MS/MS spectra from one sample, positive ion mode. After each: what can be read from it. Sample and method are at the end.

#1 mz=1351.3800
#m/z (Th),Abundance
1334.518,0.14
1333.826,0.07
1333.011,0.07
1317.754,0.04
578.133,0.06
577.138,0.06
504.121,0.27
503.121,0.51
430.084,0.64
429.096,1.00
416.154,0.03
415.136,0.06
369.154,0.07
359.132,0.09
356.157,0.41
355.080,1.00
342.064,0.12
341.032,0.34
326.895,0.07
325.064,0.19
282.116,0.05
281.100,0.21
Reads as siloxane background ion. A better scan would help confirm this. Elutes at 26.5 min.

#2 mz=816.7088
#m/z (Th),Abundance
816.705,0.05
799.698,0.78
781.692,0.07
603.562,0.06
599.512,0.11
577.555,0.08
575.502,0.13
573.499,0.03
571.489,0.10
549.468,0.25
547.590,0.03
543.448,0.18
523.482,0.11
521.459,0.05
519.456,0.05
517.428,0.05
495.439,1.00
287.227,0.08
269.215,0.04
Composition C51H94NO6+; not identified further. Elutes at 26.6 min.

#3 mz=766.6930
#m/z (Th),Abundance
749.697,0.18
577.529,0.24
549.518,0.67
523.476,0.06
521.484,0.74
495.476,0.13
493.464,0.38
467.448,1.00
Best ion formula, uncertain: C47H92NO6+. A better scan would help confirm this. Elutes at 26.6 min.

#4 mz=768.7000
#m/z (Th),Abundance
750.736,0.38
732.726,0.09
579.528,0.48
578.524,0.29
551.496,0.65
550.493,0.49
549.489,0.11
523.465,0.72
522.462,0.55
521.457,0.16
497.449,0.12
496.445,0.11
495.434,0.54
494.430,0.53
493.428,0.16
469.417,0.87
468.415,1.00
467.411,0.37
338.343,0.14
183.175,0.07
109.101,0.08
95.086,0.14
Best ion formula, uncertain: C47H92NO6+. What was isolated is the M+2 isotope of that ion. Elutes at 26.6 min.

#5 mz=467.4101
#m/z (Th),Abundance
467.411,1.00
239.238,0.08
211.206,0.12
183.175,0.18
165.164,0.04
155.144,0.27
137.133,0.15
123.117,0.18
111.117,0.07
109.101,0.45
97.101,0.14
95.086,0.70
Best ion formula, uncertain: C29H55O4+. Class: Glycerolipids. Elutes at 26.6 min.
Annotated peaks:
  467.411 = C29H55O4+ (precursor)
  239.238 = C16H31O+
  211.206 = C14H27O+
  183.175 = C12H23O+
  165.164 = C12H21+
  155.144 = C10H19O+
  137.133 = C10H17+
  123.117 = C9H15+
  111.117 = C8H15+
  109.101 = C8H13+
  97.101 = C7H13+
  95.086 = C7H11+

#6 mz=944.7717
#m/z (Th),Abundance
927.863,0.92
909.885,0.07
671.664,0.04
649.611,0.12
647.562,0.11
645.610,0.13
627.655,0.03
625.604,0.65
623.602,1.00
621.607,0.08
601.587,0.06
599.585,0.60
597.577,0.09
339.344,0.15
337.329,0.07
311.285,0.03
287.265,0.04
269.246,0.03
Best ion formula, uncertain: C61H102NO6+. A better scan would help confirm this. Elutes at 26.7 min.
Annotated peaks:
  647.562 = C41H75O5+

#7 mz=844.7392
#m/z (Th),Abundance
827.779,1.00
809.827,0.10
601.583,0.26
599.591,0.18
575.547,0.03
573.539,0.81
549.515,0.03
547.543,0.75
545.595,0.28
Best ion formula, uncertain: C53H98NO6+. A better scan would help confirm this. Some main peaks are unassigned, so the spectrum may be mixed. Elutes at 26.7 min.

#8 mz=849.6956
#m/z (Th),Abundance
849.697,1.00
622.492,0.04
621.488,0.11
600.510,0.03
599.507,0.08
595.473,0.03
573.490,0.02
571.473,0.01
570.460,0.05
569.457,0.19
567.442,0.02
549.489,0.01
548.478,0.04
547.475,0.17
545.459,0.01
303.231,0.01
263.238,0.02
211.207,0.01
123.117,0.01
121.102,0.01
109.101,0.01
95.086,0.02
Best ion formula, uncertain: C53H94NaO6+. Elutes at 26.8 min.
Annotated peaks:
  849.697 = C53H94NaO6+ (precursor)
  621.488 = C39H66NaO4+
  599.507 = C39H67O4+
  573.490 = C37H65O4+
  547.475 = C35H63O4+
  545.459 = C35H61O4+
  303.231 = C18H32NaO2+
  263.238 = C18H31O+
  211.207 = C14H27O+
  123.117 = C9H15+
  109.101 = C8H13+
  95.086 = C7H11+

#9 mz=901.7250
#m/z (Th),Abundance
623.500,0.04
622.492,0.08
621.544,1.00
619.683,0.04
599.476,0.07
Best ion formula, uncertain: C57H98NaO6+. Elutes at 26.9 min.

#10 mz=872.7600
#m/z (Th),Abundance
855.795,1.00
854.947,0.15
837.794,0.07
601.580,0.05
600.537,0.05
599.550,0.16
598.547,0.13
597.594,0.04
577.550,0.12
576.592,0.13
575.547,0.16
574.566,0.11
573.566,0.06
Composition C55H100NO6+; not identified further. What was isolated is the M+2 isotope of that ion. Elutes at 26.9 min.

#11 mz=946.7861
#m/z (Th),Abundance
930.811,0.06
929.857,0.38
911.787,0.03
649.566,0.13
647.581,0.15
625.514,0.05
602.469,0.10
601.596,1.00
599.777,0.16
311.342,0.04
Likely formula C61H100O6 ([M+NH4]+, ion C61H104NO6+). Elutes at 26.9 min.
Annotated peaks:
  649.566 = C40H75NO5+•
  602.469 = C41H62O3+•
  601.596 = C41H77O2+

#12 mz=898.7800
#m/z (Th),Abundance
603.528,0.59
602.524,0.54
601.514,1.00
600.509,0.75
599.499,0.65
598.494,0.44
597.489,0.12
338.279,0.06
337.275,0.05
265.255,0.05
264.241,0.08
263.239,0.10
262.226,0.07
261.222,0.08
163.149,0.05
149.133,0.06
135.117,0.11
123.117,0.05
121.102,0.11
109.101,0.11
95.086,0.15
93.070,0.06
Composition C57H102NO6+; not identified further. What was isolated is the M+2 isotope of that ion. Elutes at 27.0 min.

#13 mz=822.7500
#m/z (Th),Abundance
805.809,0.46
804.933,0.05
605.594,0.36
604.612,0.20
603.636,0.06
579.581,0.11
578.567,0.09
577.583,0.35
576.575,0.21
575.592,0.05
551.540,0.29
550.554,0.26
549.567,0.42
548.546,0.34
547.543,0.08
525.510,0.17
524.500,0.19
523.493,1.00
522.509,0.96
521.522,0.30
Best ion formula, uncertain: C51H98NO6+. What was isolated is the M+2 isotope of that ion. Elutes at 27.2 min.

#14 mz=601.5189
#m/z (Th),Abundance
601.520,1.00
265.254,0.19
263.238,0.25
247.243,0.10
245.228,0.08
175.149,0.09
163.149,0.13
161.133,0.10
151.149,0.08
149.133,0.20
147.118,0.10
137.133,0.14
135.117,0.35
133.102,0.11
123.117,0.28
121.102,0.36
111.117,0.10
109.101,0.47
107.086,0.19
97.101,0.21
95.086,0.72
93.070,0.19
Likely formula C39H70O5 ([M+H-H2O]+, ion C39H69O4+). Elutes at 27.3 min.
Annotated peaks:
  601.520 = C39H69O4+ (precursor)
  265.254 = C18H33O+
  263.238 = C18H31O+
  247.243 = C18H31+
  245.228 = C18H29+
  175.149 = C13H19+
  163.149 = C12H19+
  161.133 = C12H17+
  151.149 = C11H19+
  149.133 = C11H17+
  147.118 = C11H15+
  137.133 = C10H17+
  135.117 = C10H15+
  133.102 = C10H13+
  123.117 = C9H15+
  121.102 = C9H13+
  111.117 = C8H15+
  109.101 = C8H13+
  107.086 = C8H11+
  97.101 = C7H13+
  95.086 = C7H11+
  93.070 = C7H9+

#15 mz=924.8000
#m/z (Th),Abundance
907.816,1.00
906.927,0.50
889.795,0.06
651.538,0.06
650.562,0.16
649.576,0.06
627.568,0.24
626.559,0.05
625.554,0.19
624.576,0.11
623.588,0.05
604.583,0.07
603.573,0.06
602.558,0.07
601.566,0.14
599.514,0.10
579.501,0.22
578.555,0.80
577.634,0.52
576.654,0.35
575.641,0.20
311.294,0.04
Best ion formula, uncertain: C59H106NO6+. Elutes at 27.4 min.

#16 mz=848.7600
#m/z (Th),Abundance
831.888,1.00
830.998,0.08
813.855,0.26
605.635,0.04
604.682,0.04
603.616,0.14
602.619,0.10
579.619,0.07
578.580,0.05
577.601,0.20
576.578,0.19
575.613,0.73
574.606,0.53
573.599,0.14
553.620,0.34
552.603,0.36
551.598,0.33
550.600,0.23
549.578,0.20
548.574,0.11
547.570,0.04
Best ion formula, uncertain: C53H100NO6+. What was isolated is the M+2 isotope of that ion. Elutes at 27.4 min.

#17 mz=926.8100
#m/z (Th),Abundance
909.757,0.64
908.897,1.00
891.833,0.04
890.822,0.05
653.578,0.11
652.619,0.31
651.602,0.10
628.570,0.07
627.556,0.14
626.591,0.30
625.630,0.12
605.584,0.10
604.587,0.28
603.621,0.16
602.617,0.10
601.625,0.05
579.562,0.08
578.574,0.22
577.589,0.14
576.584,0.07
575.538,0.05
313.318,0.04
Best ion formula, uncertain: C59H106NO6+. What was isolated is the M+2 isotope of that ion. Elutes at 27.6 min.

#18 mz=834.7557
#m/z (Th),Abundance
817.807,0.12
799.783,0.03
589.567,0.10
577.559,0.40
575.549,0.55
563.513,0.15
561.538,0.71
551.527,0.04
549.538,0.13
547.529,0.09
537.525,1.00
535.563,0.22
Composition C52H100NO6+; not identified further. A better scan would help confirm this. Elutes at 27.6 min.

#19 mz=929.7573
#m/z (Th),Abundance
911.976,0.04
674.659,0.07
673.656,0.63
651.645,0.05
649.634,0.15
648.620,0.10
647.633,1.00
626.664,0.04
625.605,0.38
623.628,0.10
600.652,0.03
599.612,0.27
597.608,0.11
Composition C59H102NaO6+; not identified further. A better scan would help confirm this. Elutes at 27.6 min.

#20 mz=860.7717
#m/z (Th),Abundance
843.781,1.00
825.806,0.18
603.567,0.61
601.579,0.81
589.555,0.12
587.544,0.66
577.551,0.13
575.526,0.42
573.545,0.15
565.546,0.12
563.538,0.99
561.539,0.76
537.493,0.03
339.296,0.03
Best ion formula, uncertain: C54H102NO6+. Elutes at 27.6 min.

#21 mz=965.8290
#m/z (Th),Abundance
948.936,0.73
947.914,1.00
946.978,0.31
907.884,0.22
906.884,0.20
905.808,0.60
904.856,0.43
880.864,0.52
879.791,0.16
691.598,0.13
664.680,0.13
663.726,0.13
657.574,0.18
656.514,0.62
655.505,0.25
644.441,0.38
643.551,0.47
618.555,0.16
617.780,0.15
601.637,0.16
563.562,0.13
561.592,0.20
Best ion formula, uncertain: C61H109N2O6+. Another ion of the same compound would help confirm this. Elutes at 27.6 min.

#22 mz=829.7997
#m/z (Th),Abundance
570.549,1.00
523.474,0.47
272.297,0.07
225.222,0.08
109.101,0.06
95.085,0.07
Low-mass fragments fit 109.101 C8H13+, 95.085 C7H11+. No formula scored well. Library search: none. Elutes at 27.6 min.

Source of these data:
Mass spectrometer: LTQ Velos ETD
Method: LC-MS/MS lipidomics positive mode
Run type: pooled QC
Study: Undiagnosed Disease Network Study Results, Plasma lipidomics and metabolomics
